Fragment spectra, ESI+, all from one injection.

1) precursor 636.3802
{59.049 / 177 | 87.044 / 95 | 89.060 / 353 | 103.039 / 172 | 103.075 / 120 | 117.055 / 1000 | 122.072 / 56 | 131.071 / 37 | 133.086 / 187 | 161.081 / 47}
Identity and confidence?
[M+NH4]+ of C27H54O15, probably COC(=O)COCCOCCOCCOCCOCCOCCOCCOCCOCCOCCOCCOCCO. Estimated probability 0.73. Elutes at 8.4 min.
Assigned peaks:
59.049 C3H7O+
87.044 C4H7O2+
89.060 C4H9O2+ (*CCOCCO)
103.039 C4H7O3+
103.075 C5H11O2+
117.055 C5H9O3+
133.086 C6H13O3+ (*CCOCCOCCO)
161.081 C7H13O4+
Chance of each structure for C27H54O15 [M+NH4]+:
COC(=O)COCCOCCOCCOCCOCCOCCOCCOCCOCCOCCOCCOCCO: 0.73
O=C(O)CCOCCOCCOCCOCCOCCOCCOCCOCCOCCOCCOCCOCCO: 0.06
something else: 0.21

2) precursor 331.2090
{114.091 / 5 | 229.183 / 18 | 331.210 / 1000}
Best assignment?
The ion is C15H32NaO6+. This ion alone may not settle the call. Elutes at 8.4 min.

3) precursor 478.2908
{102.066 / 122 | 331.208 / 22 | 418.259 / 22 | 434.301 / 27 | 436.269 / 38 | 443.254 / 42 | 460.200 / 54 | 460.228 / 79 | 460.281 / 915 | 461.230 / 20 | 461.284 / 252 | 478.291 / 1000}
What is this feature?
C25H40N3O6+; most likely C25H39N3O6 as [M+H]+. No structure assigned. Estimated probability 0.87. Elutes at 8.5 min.
Assigned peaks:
102.066 C3H8N3O+
436.269 C24H38NO6+ (CH2N2 lost)
443.254 C25H35N2O5+ (H2O + NH3 lost)
460.281 C25H38N3O5+ (H2O lost)
478.291 C25H40N3O6+ precursor

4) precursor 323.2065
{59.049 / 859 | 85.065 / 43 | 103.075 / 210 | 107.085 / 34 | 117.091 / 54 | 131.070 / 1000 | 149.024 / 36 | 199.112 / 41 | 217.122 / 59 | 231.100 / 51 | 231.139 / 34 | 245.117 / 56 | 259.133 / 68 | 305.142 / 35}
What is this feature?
C15H31O7+; most likely C15H30O7 as [M+H]+. No structure assigned. Estimated probability 0.84. Elutes at 8.5 min.
Assigned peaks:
59.049 C3H7O+
85.065 C5H9O+
103.075 C5H11O2+
117.091 C6H13O2+
131.070 C6H11O3+
Chance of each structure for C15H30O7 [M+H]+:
CC(O)COC(C)COC(C)COC(C)COC(C)C(=O)O (in silico): 0.14
something else: 0.86

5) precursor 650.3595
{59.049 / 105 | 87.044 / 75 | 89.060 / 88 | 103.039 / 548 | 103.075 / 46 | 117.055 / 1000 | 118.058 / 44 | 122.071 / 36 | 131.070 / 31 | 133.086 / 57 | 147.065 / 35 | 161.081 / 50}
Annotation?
[M+NH4]+ of C27H52O16, probably COC(=O)COCCOCCOCCOCCOCCOCCOCCOCCOCCOCCOCCOCC(=O)O. Estimated probability 0.71. Elutes at 8.6 min.
Assigned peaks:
59.049 C3H7O+
87.044 C4H7O2+
89.060 C4H9O2+
103.039 C4H7O3+
103.075 C5H11O2+
117.055 C5H9O3+ (*CCOCC(=O)OC)
133.086 C6H13O3+
161.081 C7H13O4+ (*CCOCCOCC(=O)OC)
Chance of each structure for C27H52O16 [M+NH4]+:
COC(=O)COCCOCCOCCOCCOCCOCCOCCOCCOCCOCCOCCOCC(=O)O: 0.71
something else: 0.29

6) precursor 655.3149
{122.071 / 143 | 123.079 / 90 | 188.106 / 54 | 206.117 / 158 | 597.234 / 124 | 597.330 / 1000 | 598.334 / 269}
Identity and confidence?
The ion is C27H52NaO16+. This ion alone may not settle the call. Elutes at 8.6 min.

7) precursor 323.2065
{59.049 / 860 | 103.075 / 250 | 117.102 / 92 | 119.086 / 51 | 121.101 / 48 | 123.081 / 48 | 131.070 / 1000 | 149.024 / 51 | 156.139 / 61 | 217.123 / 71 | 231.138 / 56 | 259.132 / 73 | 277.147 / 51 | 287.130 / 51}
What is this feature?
C15H31O7+; most likely C15H30O7 as [M+H]+. No structure assigned. Estimated probability 0.84. Elutes at 8.7 min.
Assigned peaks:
59.049 C3H7O+
103.075 C5H11O2+
119.086 C9H11+
121.101 C9H13+
123.081 C8H11O+
131.070 C6H11O3+
Chance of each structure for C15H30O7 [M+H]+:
CC(O)COC(C)COC(C)COC(C)COC(C)C(=O)O (in silico): 0.14
something else: 0.86

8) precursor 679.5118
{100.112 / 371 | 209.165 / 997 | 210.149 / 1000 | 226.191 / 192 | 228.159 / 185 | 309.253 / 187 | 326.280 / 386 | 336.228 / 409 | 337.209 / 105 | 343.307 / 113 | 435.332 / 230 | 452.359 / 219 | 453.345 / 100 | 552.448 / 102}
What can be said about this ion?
Tentatively O=C1CCCCC(=O)NCCCCCCNC(=O)CCCCC(=O)NCCCCCCNC(=O)CCCCC(=O)NCCCCCCN1 or a related isomer (C36H66N6O6, [M+H]+). Likely class: Lactams. Estimated probability 0.51. Elutes at 8.7 min.
Assigned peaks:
100.112 C6H14N+
209.165 C12H21N2O+
210.149 C12H20NO2+
226.191 C12H24N3O+
228.159 C12H22NO3+
309.253 C18H33N2O2+
326.280 C18H36N3O2+
336.228 C18H30N3O3+
343.307 C18H39N4O2+
435.332 C24H43N4O3+
452.359 C24H46N5O3+
453.345 C26H47NO5+•
552.448 C30H58N5O4+
Chance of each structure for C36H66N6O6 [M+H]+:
O=C1CCCCC(=O)NCCCCCCNC(=O)CCCCC(=O)NCCCCCCNC(=O)CCCCC(=O)NCCCCCCN1: 0.35
something else: 0.65

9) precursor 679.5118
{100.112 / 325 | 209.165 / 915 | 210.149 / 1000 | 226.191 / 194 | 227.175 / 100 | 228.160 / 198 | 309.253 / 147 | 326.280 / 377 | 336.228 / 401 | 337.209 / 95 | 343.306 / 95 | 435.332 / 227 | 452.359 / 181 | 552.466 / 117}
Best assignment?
Tentatively O=C1CCCCC(=O)NCCCCCCNC(=O)CCCCC(=O)NCCCCCCNC(=O)CCCCC(=O)NCCCCCCN1 or a related isomer (C36H66N6O6, [M+H]+). Likely class: Lactams. A better scan would help confirm this. Estimated probability 0.50. Elutes at 8.7 min.
Assigned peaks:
100.112 C6H14N+
209.165 C12H21N2O+
210.149 C12H20NO2+
226.191 C12H24N3O+
227.175 C12H23N2O2+
228.160 C12H22NO3+
309.253 C18H33N2O2+
326.280 C18H36N3O2+
336.228 C18H30N3O3+
337.209 C13H29N4O6+
343.306 C18H39N4O2+
435.332 C24H43N4O3+
452.359 C24H46N5O3+
Chance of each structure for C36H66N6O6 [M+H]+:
O=C1CCCCC(=O)NCCCCCCNC(=O)CCCCC(=O)NCCCCCCNC(=O)CCCCC(=O)NCCCCCCN1: 0.29
something else: 0.71

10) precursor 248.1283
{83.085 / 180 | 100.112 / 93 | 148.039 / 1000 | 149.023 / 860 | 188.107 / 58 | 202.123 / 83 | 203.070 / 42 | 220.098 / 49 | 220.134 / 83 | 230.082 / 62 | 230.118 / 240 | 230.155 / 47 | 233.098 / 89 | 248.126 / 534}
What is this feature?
[M+H]+ of C14H17NO3, probably 2-(cyclohexylcarbamoyl)benzoic acid, O=C(O)c1ccccc1C(=O)NC1CCCCC1. Likely class: Benzene and substituted derivatives. Estimated probability 0.75. Elutes at 8.8 min.
Assigned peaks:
83.085 C6H11+ (*C1CCCCC1)
100.112 C6H14N+ (*NC1CCCCC1)
148.039 C8H6NO2+
149.023 C8H5O3+ (*C(=O)c1ccccc1C(=O)O)
188.107 C12H14NO+ (C2H4O2 lost)
202.123 C13H16NO+ (CH2O2 lost)
203.070 C12H11O3+ (C2H7N lost)
220.098 C12H14NO3+ (C2H4 lost)
220.134 C13H18NO2+ (CO lost)
230.118 C14H16NO2+ (H2O lost)
248.126 C14H18NO3+ precursor
Chance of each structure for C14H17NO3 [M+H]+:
2-(cyclohexylcarbamoyl)benzoic acid, O=C(O)c1ccccc1C(=O)NC1CCCCC1: 0.75
something else: 0.25

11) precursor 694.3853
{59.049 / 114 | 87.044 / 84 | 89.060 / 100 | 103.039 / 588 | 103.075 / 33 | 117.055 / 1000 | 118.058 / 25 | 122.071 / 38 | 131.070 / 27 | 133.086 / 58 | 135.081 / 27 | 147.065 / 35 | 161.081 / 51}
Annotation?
[M+NH4]+ of C29H56O17; best candidate, uncertain: COC(=O)COCCOCCOCCOCCOCCOCCOCCOCCOCCOCCOCCOCCOCC(=O)O. Likely class: Carboxylic acids and derivatives. Estimated probability 0.61. Elutes at 8.8 min.
Assigned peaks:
59.049 C3H7O+
87.044 C4H7O2+
89.060 C4H9O2+
103.039 C4H7O3+
117.055 C5H9O3+
133.086 C6H13O3+
161.081 C7H13O4+
Chance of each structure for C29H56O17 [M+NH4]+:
COC(=O)COCCOCCOCCOCCOCCOCCOCCOCCOCCOCCOCCOCCOCC(=O)O: 0.61
something else: 0.39

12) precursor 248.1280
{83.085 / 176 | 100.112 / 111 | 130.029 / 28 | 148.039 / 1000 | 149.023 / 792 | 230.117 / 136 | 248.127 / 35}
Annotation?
[M+H]+ of C14H17NO3, probably 2-(cyclohexylcarbamoyl)benzoic acid, O=C(O)c1ccccc1C(=O)NC1CCCCC1. Likely class: Benzene and substituted derivatives. Estimated probability 0.76. Elutes at 8.9 min.
Assigned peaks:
83.085 C6H11+ (*C1CCCCC1)
100.112 C6H14N+ (*NC1CCCCC1)
148.039 C8H6NO2+
149.023 C8H5O3+ (*C(=O)c1ccccc1C(=O)O)
230.117 C14H16NO2+ (H2O lost)
248.127 C14H18NO3+ precursor
Chance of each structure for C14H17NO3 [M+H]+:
2-(cyclohexylcarbamoyl)benzoic acid, O=C(O)c1ccccc1C(=O)NC1CCCCC1: 0.76
something else: 0.24

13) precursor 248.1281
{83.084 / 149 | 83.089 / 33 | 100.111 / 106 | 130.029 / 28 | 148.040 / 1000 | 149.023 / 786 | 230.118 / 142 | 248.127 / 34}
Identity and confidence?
[M+H]+ of C14H17NO3, probably 2-(cyclohexylcarbamoyl)benzoic acid, O=C(O)c1ccccc1C(=O)NC1CCCCC1. Likely class: Benzene and substituted derivatives. Estimated probability 0.76. Elutes at 8.9 min.
Assigned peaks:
148.040 C8H6NO2+
149.023 C8H5O3+ (*C(=O)c1ccccc1C(=O)O)
230.118 C14H16NO2+ (H2O lost)
248.127 C14H18NO3+ precursor
Chance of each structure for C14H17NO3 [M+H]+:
2-(cyclohexylcarbamoyl)benzoic acid, O=C(O)c1ccccc1C(=O)NC1CCCCC1: 0.76
something else: 0.24

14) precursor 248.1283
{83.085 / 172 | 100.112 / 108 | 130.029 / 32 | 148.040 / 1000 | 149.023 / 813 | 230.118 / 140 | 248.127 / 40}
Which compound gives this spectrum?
[M+H]+ of C14H17NO3, probably 2-(cyclohexylcarbamoyl)benzoic acid, O=C(O)c1ccccc1C(=O)NC1CCCCC1. Likely class: Benzene and substituted derivatives. Estimated probability 0.76. Elutes at 9.0 min.
Assigned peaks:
83.085 C6H11+ (*C1CCCCC1)
100.112 C6H14N+ (*NC1CCCCC1)
148.040 C8H6NO2+
149.023 C8H5O3+ (*C(=O)c1ccccc1C(=O)O)
230.118 C14H16NO2+ (H2O lost)
248.127 C14H18NO3+ precursor
Chance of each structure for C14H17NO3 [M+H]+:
2-(cyclohexylcarbamoyl)benzoic acid, O=C(O)c1ccccc1C(=O)NC1CCCCC1: 0.76
something else: 0.24

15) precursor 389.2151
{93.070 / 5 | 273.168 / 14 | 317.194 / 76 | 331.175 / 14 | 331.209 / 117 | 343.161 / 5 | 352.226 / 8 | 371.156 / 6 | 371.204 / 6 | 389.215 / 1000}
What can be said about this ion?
C17H34NaO8+; most likely C17H34O8 as [M+Na]+. No structure assigned. Estimated probability 0.89. Elutes at 9.1 min.
Assigned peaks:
93.070 C7H9+
273.168 C12H26NaO5+
317.194 C14H30NaO6+ (C3H4O2 lost)
331.209 C15H32NaO6+ (C2H2O2 lost)
371.204 C17H32NaO7+ (H2O lost)
389.215 C17H34NaO8+ precursor
Chance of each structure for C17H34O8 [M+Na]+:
CCCCOCCOCCOCCOCCOCCOCCC(=O)O: 0.23
CC(O)COC(C)COC(C)COC(C)COC(C)COCC(=O)O (in silico): 0.07
something else: 0.70

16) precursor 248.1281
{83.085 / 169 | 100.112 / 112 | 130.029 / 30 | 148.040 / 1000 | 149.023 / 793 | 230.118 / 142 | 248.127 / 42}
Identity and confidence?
[M+H]+ of C14H17NO3, probably 2-(cyclohexylcarbamoyl)benzoic acid, O=C(O)c1ccccc1C(=O)NC1CCCCC1. Likely class: Benzene and substituted derivatives. Estimated probability 0.76. Elutes at 9.1 min.
Assigned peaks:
83.085 C6H11+ (*C1CCCCC1)
100.112 C6H14N+ (*NC1CCCCC1)
148.040 C8H6NO2+
149.023 C8H5O3+ (*C(=O)c1ccccc1C(=O)O)
230.118 C14H16NO2+ (H2O lost)
248.127 C14H18NO3+ precursor
Chance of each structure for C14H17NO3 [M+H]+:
2-(cyclohexylcarbamoyl)benzoic acid, O=C(O)c1ccccc1C(=O)NC1CCCCC1: 0.76
something else: 0.24

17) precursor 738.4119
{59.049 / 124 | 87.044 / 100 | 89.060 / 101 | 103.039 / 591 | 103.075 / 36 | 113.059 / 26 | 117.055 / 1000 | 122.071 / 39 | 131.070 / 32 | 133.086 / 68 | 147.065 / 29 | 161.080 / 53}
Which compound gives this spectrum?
[M+NH4]+ of C31H60O18; best candidate, uncertain: COC(=O)COCCOCCOCCOCCOCCOCCOCCOCCOCCOCCOCCOCCOCCOCC(=O)O. Likely class: Carboxylic acids and derivatives. Estimated probability 0.54. Elutes at 9.1 min.
Assigned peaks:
59.049 C3H7O+
87.044 C4H7O2+
89.060 C4H9O2+
103.039 C4H7O3+
117.055 C5H9O3+
133.086 C6H13O3+
161.080 C7H13O4+
Chance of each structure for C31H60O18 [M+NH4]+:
COC(=O)COCCOCCOCCOCCOCCOCCOCCOCCOCCOCCOCCOCCOCCOCC(=O)O: 0.54
something else: 0.46

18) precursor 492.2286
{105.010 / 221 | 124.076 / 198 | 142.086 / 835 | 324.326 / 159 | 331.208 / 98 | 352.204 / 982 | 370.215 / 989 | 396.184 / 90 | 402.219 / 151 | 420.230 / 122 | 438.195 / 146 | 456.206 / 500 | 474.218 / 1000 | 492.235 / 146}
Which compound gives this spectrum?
Precursor loses H2O to 474.218. Low-mass fragments fit 142.086 C7H12NO2+, 124.076 C7H10NO+. Elutes at 9.2 min.

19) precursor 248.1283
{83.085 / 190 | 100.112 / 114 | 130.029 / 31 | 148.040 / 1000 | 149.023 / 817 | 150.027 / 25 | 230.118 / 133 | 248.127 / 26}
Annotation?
[M+H]+ of C14H17NO3, probably 2-(cyclohexylcarbamoyl)benzoic acid, O=C(O)c1ccccc1C(=O)NC1CCCCC1. Estimated probability 0.76. Elutes at 9.2 min.
Assigned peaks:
83.085 C6H11+ (*C1CCCCC1)
100.112 C6H14N+ (*NC1CCCCC1)
148.040 C8H6NO2+
149.023 C8H5O3+ (*C(=O)c1ccccc1C(=O)O)
230.118 C14H16NO2+ (H2O lost)
248.127 C14H18NO3+ precursor
Chance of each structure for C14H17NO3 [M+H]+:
2-(cyclohexylcarbamoyl)benzoic acid, O=C(O)c1ccccc1C(=O)NC1CCCCC1: 0.76
something else: 0.24

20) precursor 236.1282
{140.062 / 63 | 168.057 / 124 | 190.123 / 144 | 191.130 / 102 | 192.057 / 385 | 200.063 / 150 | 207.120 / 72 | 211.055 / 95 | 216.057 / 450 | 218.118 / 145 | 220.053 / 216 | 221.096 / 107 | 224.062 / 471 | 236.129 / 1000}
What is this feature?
C13H18NO3+; most likely C13H17NO3 as [M+H]+. No structure assigned. Elutes at 9.2 min.

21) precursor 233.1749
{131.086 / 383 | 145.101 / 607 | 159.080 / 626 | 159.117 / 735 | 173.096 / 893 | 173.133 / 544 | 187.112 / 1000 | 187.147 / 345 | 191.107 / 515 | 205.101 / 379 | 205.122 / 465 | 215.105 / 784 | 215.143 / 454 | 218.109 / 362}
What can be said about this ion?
Unknown. Elutes at 9.4 min.

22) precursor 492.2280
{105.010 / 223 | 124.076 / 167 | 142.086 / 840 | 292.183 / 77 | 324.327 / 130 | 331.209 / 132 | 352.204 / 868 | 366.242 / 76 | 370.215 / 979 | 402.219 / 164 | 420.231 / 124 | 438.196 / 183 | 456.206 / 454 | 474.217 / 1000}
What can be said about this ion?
Precursor loses H2O to 474.217, 2 H2O to 456.206, 3 H2O to 438.196. Low-mass fragments fit 142.086 C7H12NO2+, 124.076 C7H10NO+. Elutes at 9.4 min.

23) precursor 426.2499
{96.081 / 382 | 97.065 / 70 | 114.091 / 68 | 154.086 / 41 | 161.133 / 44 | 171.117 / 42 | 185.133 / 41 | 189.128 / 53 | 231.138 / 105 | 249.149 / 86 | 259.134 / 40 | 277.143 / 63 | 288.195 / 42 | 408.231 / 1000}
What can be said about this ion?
C22H36NO7+; most likely C22H35NO7 as [M+H]+. No structure assigned. Elutes at 9.5 min.

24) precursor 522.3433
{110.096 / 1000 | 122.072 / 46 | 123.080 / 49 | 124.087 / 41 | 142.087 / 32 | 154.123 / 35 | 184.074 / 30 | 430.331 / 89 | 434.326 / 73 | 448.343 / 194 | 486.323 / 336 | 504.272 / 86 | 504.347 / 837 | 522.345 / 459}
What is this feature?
C29H48NO7+; most likely C29H47NO7 as [M+H]+. No structure assigned. A better scan would help confirm this. Estimated probability 0.81. Elutes at 9.5 min.
Assigned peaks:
110.096 C7H12N+
123.080 C8H11O+
430.331 C27H44NO3+ (C2H4O4 lost)
434.326 C26H44NO4+ (C3H4O3 lost)
448.343 C27H46NO4+ (C2H2O3 lost)
486.323 C29H44NO5+ (2 H2O lost)
522.345 C29H48NO7+ precursor

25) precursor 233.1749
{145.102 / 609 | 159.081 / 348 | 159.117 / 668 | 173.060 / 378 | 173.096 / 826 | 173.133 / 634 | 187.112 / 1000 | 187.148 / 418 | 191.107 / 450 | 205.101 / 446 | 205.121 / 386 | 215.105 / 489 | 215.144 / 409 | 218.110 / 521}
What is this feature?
Unknown. Elutes at 9.5 min.

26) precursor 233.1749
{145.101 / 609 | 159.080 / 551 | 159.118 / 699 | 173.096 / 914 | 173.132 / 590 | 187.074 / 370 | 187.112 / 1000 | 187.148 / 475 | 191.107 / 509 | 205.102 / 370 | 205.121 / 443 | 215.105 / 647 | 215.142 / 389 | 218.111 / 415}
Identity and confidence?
Unknown. Elutes at 9.6 min.

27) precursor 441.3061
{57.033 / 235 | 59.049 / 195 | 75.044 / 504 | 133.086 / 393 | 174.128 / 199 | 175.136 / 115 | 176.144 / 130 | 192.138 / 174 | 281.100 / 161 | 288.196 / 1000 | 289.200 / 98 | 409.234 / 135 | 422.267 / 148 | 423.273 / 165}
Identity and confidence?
C21H45O9+; most likely C21H44O9 as [M+H]+. No structure assigned. Elutes at 9.6 min.

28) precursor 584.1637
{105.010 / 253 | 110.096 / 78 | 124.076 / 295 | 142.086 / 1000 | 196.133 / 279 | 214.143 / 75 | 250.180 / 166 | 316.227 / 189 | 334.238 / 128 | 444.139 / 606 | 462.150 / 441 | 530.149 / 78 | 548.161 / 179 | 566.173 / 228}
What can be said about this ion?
Low-mass fragments fit 142.086 C7H12NO2+, 124.076 C7H10NO+, 110.096 C7H12N+. Elutes at 9.9 min.

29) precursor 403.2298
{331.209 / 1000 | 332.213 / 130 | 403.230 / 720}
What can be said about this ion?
Ion formula probably C18H36NaO8+. Estimated probability 0.81. Elutes at 10.1 min.
Assigned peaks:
331.209 C15H32NaO6+ (C3H4O2 lost)
403.230 C18H36NaO8+ precursor

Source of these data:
Source given for the study: environmental samples
Acquired on: Q Exactive
Study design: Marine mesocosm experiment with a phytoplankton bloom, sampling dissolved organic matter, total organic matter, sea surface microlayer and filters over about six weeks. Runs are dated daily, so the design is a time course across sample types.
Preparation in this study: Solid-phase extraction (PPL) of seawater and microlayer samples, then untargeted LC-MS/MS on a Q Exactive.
Material: total organic matter
Extract: solid-phase extraction (PPL)
Setting: seaspray mesocosm
Data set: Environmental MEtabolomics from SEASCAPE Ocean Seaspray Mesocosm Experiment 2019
